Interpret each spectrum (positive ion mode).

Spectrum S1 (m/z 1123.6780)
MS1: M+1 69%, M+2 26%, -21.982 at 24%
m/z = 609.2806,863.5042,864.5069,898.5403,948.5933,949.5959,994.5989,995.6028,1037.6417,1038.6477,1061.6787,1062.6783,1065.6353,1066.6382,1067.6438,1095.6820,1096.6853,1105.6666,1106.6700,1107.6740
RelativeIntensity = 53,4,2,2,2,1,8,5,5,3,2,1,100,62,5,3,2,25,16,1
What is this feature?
Tentative composition C60H92N8NaO11+. Eluted at 5.1 min. CE 35.

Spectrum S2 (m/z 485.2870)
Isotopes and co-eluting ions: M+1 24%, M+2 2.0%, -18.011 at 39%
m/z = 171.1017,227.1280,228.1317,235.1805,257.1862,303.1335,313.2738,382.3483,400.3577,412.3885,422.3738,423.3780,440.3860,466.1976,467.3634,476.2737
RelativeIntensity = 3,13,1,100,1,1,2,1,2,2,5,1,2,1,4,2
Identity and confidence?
Formula: undetermined. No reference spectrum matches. Eluted at 5.3 min. CE 35.

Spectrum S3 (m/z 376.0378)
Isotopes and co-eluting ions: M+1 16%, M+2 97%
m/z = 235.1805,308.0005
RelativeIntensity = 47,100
ion = -,C12H13Cl3NO2+ (loss of C3H4N2)
Best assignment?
[M+H]+ of C15H16Cl3N3O2, probably Prochloraz, CCCN(CCOc1c(Cl)cc(Cl)cc1Cl)C(=O)n1ccnc1. Likely class: Phenol ethers. Eluted at 5.4 min. CE 35.
Candidates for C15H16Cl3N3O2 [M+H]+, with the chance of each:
- Prochloraz, CCCN(CCOc1c(Cl)cc(Cl)cc1Cl)C(=O)n1ccnc1 83%
- not listed 17%

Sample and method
Species named by the depositors: Synechocystis sp. PCC 6803
Instrument: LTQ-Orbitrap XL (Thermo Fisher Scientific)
Run details: strain: PCC 6803; organism: Synechocystis sp. PCC 6803
Dataset: Synechocystis sp. metabolite analysis
Accession: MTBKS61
